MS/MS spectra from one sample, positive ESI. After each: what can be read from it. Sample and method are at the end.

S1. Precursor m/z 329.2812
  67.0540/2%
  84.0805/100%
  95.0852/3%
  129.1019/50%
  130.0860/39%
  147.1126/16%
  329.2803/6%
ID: Tentatively Lauroyl Lysine, CCCCCCCCCCCC(=O)NCCCCC(N)C(=O)O or a related isomer (C18H36N2O3, [M+H]+). Likely class: Carboxylic acids and derivatives. tR 7.9 min.
Peak assignments: 84.0805 = C5H10N+; 129.1019 = C6H13N2O+; 130.0860 = C6H12NO2+; 147.1126 = C6H15N2O2+; 329.2803 = precursor
Chance of each structure for C18H36N2O3 [M+H]+: Lauroyl Lysine, CCCCCCCCCCCC(=O)NCCCCC(N)C(=O)O, p=0.63; Lys-C12:0, CCCCCCCCCCCC(=O)NC(CCCCN)C(=O)O, p=0.10; not listed, p=0.27

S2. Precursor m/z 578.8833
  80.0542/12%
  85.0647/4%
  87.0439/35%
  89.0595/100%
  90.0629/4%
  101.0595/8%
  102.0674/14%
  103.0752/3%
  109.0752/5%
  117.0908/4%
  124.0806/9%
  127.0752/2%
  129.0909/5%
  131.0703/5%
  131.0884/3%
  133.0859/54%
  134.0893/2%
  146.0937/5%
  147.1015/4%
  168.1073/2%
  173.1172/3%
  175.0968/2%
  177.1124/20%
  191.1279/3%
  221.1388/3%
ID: By mass alone: 133.0859 C6H13O3+, 129.0909 C7H13O2+, 89.0595 C4H9O2+, 87.0439 C4H7O2+. No confident formula. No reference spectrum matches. tR 8.0 min.

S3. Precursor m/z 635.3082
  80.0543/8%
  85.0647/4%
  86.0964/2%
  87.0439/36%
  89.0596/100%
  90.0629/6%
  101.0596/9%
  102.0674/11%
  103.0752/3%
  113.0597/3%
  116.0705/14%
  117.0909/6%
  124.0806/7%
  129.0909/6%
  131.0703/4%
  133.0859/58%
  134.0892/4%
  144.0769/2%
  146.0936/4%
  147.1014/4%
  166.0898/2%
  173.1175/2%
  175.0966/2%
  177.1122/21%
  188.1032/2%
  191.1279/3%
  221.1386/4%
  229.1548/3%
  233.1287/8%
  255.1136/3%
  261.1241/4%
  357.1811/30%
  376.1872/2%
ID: Best ion formula, uncertain: C34H43N4O8+. This spectrum alone may not be enough to confirm it. tR 8.1 min.
Peak assignments: 85.0647 = C5H9O+; 87.0439 = C4H7O2+; 101.0596 = C5H9O2+; 116.0705 = C5H10NO2+; 117.0909 = C6H13O2+; 129.0909 = C7H13O2+; 131.0703 = C6H11O3+; 233.1287 = C13H17N2O2+; 261.1241 = C14H17N2O3+; 357.1811 = C20H25N2O4+

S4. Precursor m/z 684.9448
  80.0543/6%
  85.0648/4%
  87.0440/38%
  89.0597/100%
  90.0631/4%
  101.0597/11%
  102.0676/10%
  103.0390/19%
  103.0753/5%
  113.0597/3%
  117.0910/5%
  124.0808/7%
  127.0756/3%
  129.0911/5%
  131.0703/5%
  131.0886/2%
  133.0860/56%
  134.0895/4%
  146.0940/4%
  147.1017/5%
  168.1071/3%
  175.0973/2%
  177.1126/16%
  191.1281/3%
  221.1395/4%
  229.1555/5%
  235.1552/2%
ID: By mass alone: 147.1017 C7H15O3+, 133.0860 C6H13O3+, 129.0911 C7H13O2+, 117.0910 C6H13O2+, 103.0753 C5H11O2+, 103.0390 C4H7O3+, 101.0597 C5H9O2+, 89.0597 C4H9O2+, 87.0440 C4H7O2+. No confident formula. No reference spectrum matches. tR 8.1 min.

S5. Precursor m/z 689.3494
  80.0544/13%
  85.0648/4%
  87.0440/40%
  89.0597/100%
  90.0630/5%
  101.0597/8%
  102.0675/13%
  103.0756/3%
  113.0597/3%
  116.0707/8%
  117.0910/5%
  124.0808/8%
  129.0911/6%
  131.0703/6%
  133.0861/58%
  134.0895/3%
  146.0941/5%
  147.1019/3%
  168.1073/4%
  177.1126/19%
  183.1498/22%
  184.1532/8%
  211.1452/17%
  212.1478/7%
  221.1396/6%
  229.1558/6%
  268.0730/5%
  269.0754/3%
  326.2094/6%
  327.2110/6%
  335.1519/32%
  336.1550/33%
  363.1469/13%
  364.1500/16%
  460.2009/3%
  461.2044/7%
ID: By mass alone: 133.0861 C6H13O3+, 131.0703 C6H11O3+, 129.0911 C7H13O2+, 117.0910 C6H13O2+, 116.0707 C5H10NO2+, 101.0597 C5H9O2+, 89.0597 C4H9O2+, 87.0440 C4H7O2+. No confident formula. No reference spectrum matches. tR 8.1 min.

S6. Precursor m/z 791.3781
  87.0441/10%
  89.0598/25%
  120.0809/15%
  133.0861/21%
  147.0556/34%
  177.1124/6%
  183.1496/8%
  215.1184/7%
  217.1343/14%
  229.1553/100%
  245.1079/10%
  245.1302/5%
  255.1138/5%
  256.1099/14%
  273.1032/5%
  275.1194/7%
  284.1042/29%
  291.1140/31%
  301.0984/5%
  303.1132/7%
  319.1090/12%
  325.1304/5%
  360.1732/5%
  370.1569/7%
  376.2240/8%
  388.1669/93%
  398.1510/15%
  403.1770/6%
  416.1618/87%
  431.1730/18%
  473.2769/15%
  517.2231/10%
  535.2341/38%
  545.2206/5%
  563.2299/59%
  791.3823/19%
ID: By mass alone: 133.0861 C6H13O3+, 120.0809 C8H10N+, 89.0598 C4H9O2+, 87.0441 C4H7O2+. No confident formula. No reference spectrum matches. tR 8.1 min.

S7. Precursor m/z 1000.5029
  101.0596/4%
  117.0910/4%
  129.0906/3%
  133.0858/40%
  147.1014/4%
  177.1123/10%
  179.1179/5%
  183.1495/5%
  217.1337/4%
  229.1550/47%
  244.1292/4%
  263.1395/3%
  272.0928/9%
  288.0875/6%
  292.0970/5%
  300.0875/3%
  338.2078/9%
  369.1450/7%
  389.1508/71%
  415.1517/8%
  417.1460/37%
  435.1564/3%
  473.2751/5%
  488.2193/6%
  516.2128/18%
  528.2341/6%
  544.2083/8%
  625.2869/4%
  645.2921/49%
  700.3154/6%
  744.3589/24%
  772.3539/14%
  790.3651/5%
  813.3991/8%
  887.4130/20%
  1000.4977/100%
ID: By mass alone: 133.0858 C6H13O3+, 117.0910 C6H13O2+, 101.0596 C5H9O2+. No confident formula. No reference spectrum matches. tR 8.1 min.

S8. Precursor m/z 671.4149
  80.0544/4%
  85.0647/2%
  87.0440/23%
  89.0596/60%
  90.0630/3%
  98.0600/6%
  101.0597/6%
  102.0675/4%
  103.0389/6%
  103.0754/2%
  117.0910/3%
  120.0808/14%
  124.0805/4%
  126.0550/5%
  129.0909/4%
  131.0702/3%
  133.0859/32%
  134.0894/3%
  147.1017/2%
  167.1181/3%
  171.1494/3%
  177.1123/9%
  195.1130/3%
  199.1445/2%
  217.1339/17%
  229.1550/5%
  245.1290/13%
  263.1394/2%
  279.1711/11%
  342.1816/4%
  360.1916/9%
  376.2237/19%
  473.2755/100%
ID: Tentatively CC(C)CC(NC(=O)C(Cc1ccccc1)NC(=O)C1CCCN1C(=O)C1CCCN1C(=O)C(NC(=O)C(N)C(C)C)C(C)C)C(=O)O or a related isomer (C35H54N6O7, [M+H]+). tR 8.1 min.
Peak assignments: 87.0440 = C4H7O2+; 98.0600 = C5H8NO+; 101.0597 = C5H9O2+; 103.0389 = C4H7O3+; 120.0808 = C8H10N+; 126.0550 = C6H8NO2+; 217.1339 = C13H17N2O+; 229.1550 = C11H21N2O3+; 245.1290 = C14H17N2O2+; 279.1711 = C15H23N2O3+; 342.1816 = C19H24N3O3+; 360.1916 = C19H26N3O4+; 376.2237 = C20H30N3O4+; 473.2755 = C25H37N4O5+
Chance of each structure for C35H54N6O7 [M+H]+: CC(C)CC(NC(=O)C(Cc1ccccc1)NC(=O)C1CCCN1C(=O)C1CCCN1C(=O)C(NC(=O)C(N)C(C)C)C(C)C)C(=O)O, p=0.26; CCC(C)C(NC(=O)C(Cc1ccccc1)NC(=O)C1CCCN1C(=O)C1CCCN1C(=O)C(NC(=O)C(N)C(C)C)C(C)C)C(=O)O (in silico), p=0.06; not listed, p=0.68

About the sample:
Organism: Escherichia coli
Instrument: Orbitrap ID-X
Study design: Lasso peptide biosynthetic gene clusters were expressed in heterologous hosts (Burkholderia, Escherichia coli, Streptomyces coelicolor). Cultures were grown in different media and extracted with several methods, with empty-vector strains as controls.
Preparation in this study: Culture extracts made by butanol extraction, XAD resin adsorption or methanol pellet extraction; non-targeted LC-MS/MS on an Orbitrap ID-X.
Extract: XAD resin
Method: Orbitrap ID-X LC-MS/MS
Medium: LB
Title: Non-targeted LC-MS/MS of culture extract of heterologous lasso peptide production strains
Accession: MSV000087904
